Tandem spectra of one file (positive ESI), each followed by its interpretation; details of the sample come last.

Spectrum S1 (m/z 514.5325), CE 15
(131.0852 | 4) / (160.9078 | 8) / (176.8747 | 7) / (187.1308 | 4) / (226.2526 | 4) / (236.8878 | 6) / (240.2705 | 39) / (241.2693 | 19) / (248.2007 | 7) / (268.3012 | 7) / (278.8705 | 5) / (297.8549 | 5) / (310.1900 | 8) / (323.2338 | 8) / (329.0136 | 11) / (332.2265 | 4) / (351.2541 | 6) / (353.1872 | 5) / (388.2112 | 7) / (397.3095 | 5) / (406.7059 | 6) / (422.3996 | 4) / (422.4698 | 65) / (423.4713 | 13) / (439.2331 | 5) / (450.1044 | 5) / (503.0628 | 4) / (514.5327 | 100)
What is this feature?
Fragments with one fitting formula: 131.0852 C10H11+. Retention 3.3 min.

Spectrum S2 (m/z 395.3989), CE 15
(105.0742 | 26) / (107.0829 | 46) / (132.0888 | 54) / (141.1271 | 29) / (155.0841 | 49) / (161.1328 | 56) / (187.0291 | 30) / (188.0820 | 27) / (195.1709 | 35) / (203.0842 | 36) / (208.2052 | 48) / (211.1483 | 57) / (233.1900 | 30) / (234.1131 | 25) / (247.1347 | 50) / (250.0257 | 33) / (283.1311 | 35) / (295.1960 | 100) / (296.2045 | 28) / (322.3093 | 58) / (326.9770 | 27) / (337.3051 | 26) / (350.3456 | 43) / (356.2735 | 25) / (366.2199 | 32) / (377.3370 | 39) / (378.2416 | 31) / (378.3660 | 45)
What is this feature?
Fragments with one fitting formula: 161.1328 C12H17+, 141.1271 C9H17O+. Retention 1.7 min.

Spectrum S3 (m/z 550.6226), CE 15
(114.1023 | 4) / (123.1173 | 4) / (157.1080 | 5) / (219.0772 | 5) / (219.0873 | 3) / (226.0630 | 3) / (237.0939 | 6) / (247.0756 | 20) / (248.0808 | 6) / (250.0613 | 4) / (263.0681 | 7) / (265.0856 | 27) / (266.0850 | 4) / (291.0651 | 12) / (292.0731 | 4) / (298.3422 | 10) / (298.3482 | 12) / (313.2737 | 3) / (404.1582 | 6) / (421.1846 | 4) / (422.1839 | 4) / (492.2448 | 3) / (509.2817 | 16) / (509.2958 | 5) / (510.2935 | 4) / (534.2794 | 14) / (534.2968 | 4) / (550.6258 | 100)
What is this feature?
Fragments with one fitting formula: 157.1080 C6H13N4O+, 123.1173 C9H15+, 114.1023 C5H12N3+. The spectrum may be mixed. Retention 6.1 min.

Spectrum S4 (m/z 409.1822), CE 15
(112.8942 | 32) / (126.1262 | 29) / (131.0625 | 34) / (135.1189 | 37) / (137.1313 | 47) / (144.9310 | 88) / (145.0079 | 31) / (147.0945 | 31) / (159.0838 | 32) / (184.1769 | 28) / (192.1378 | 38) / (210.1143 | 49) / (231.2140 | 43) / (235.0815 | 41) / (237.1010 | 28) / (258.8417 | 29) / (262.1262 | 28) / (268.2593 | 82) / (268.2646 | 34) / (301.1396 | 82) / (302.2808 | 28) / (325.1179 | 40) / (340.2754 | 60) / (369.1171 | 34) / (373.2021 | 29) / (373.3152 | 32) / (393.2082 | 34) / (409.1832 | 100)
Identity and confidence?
Not annotated. The spectrum may be mixed. Retention 3.6 min.

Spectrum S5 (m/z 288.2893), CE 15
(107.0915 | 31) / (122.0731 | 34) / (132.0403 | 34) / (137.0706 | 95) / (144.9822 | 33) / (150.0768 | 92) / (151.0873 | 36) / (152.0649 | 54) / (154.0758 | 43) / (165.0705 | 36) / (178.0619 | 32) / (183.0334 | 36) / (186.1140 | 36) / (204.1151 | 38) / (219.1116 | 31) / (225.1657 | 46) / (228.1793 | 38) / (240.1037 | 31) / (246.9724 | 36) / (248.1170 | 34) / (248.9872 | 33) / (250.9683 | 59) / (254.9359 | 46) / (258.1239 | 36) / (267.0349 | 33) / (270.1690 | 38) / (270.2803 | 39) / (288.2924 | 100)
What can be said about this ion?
Neutral losses: H2O to 270.2803. Retention 2.1 min.

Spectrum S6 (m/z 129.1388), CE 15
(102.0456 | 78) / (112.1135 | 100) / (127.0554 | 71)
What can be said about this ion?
Best ion formula, uncertain: C7H17N2+. A better scan would help confirm this. Retention 8.5 min.

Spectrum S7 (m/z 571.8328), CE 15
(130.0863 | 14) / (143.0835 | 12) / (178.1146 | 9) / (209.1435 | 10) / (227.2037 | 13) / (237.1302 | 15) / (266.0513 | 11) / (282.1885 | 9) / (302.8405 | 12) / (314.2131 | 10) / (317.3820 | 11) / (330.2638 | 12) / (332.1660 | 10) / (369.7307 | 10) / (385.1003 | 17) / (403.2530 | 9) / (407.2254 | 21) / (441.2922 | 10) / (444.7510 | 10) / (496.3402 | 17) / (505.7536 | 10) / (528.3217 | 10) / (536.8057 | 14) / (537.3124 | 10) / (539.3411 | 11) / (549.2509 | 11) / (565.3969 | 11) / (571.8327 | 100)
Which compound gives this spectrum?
Likely multiply charged ion. Another ion of the same compound would help confirm this. The spectrum may be mixed. Retention 9.7 min.

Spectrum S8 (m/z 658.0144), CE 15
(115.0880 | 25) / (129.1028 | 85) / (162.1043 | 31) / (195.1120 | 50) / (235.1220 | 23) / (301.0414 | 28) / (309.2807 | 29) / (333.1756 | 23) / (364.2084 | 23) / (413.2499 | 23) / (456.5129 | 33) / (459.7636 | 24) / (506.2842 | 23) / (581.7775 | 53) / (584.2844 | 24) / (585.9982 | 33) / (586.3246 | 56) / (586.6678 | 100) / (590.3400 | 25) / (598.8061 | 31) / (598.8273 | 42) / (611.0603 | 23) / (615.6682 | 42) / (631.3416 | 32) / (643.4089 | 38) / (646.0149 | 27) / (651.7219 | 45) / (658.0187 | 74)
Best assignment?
Fragments with one fitting formula: 129.1028 C6H13N2O+. The spectrum may be mixed. Retention 12.5 min.

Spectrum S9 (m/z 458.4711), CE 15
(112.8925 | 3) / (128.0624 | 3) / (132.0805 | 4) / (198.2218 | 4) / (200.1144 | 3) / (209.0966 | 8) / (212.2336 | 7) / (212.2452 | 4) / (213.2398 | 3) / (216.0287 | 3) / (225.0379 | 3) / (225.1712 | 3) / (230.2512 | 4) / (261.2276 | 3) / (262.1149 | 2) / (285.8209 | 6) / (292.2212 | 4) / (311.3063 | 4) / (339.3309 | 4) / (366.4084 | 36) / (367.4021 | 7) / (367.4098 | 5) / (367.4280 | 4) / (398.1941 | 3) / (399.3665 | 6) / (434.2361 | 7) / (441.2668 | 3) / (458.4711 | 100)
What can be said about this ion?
C32H60N+; most likely C32H60N as [M]+. No structure assigned. Retention 2.3 min.

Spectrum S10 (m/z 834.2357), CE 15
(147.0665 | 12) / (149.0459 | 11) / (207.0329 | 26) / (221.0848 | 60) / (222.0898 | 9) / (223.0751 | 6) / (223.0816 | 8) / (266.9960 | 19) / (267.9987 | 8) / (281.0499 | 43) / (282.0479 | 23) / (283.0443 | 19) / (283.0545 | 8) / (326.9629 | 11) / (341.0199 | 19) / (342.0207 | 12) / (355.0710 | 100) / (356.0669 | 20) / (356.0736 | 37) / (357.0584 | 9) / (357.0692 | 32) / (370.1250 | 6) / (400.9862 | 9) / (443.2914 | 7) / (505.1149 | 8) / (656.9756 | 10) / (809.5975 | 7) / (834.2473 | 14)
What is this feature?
Fragments with one fitting formula: 149.0459 C6H5N4O+, 147.0665 C7H7N4+. Retention 6.5 min.

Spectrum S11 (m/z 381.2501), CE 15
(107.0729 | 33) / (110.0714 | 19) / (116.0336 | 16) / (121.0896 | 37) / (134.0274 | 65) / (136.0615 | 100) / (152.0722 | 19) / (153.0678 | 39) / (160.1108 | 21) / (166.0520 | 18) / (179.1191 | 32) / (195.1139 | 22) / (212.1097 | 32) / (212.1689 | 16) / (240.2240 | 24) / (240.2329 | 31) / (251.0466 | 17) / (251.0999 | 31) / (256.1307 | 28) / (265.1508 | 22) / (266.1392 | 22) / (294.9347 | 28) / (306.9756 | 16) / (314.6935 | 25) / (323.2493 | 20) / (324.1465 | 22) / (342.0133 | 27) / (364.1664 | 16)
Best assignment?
Neutral losses: C2H8NO4P to 240.2329. Fragments with one fitting formula: 136.0615 C5H6N5+, 110.0714 C5H8N3+. Possible markers: 136.0615 (protonated adenine), 110.0714 (histidine immonium). The spectrum may be mixed. Retention 9.8 min.

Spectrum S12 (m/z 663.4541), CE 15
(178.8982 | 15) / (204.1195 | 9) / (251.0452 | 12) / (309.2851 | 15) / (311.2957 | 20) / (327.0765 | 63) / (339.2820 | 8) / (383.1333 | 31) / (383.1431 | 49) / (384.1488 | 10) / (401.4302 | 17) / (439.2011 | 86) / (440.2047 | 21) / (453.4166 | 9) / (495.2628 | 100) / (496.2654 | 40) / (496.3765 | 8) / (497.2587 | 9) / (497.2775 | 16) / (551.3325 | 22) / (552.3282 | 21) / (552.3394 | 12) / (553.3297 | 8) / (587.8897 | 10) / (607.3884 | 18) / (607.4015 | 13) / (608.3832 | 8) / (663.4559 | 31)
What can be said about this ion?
Composition C42H64O4P+; not identified further. Retention 3.2 min.

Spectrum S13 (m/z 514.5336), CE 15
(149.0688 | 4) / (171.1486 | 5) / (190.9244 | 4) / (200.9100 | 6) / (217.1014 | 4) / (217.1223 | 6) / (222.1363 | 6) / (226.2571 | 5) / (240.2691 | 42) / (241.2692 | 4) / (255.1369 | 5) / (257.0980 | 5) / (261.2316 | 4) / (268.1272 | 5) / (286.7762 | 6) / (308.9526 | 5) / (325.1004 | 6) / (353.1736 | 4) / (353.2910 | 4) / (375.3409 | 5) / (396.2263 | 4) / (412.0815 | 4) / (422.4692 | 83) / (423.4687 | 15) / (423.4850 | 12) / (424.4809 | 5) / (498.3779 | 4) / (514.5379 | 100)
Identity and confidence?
Best ion formula, uncertain: C36H68N+. Retention 4.0 min.

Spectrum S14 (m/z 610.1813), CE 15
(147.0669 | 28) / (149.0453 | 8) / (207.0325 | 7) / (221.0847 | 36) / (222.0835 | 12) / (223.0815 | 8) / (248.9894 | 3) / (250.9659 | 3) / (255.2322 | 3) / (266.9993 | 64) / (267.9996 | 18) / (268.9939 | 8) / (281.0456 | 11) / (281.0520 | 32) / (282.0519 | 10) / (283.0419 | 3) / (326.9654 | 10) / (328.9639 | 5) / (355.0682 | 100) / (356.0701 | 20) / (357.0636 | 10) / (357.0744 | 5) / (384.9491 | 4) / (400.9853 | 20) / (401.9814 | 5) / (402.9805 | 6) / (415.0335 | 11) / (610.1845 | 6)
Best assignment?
Fragments with one fitting formula: 149.0453 C6H5N4O+, 147.0669 C7H7N4+. Retention 1.6 min.

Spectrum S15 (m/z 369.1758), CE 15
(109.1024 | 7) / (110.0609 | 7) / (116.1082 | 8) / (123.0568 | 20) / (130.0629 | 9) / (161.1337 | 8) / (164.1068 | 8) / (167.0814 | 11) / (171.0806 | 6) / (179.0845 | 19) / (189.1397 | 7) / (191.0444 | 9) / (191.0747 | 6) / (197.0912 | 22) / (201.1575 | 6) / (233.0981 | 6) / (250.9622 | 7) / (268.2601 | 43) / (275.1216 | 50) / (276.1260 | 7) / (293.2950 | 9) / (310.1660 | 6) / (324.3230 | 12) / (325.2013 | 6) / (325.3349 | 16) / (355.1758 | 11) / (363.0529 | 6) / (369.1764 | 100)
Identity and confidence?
Fragments with one fitting formula: 167.0814 C8H11N2O2+, 164.1068 C10H14NO+. Retention 8.4 min.

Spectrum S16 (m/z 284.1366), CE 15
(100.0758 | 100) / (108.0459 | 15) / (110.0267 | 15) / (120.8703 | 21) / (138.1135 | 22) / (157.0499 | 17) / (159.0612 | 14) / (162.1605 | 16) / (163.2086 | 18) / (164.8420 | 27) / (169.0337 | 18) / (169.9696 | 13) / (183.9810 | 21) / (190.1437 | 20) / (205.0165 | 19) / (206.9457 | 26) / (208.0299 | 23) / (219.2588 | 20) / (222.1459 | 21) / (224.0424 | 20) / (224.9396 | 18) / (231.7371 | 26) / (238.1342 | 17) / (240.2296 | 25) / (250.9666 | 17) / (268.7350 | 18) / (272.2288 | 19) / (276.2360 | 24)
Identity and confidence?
Fragments with one fitting formula: 162.1605 C7H20N3O+, 100.0758 C5H10NO+. Retention 6.5 min.

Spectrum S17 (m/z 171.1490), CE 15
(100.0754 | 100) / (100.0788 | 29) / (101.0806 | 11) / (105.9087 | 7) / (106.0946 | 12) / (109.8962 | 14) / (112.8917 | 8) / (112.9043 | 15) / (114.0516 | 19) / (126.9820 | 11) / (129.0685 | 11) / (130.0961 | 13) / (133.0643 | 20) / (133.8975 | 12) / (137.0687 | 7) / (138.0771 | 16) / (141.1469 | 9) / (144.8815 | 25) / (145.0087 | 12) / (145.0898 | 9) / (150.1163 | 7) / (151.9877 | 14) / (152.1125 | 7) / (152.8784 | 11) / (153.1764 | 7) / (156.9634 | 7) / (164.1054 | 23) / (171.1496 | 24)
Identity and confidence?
Best ion formula, uncertain: C9H19N2O+. Much of the strong signal is not assigned to this ion. Retention 12.1 min.

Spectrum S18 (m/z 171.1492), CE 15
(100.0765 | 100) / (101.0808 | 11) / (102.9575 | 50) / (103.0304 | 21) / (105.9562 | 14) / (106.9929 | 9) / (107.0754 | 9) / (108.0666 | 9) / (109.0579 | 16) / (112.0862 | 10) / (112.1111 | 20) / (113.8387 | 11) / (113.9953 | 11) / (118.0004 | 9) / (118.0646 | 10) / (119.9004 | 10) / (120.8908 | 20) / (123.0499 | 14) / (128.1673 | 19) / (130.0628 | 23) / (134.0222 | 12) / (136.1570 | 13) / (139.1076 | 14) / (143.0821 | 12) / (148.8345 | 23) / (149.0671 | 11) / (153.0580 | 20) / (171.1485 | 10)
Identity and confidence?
No confident match or formula. Retention 11.3 min.

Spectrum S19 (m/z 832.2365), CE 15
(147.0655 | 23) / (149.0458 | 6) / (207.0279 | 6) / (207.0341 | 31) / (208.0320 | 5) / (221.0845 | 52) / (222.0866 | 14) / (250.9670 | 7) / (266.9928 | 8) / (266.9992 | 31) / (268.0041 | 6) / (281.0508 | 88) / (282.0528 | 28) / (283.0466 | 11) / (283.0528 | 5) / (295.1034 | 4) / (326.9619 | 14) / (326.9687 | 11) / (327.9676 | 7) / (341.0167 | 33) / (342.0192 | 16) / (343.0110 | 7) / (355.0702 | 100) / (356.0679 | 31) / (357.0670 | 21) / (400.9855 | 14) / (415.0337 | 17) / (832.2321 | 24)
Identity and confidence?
Fragments with one fitting formula: 149.0458 C6H5N4O+, 147.0655 C6H11O4+. Retention 2.2 min.

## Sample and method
Mass spectrometer: Waters SYNAPT G2-S
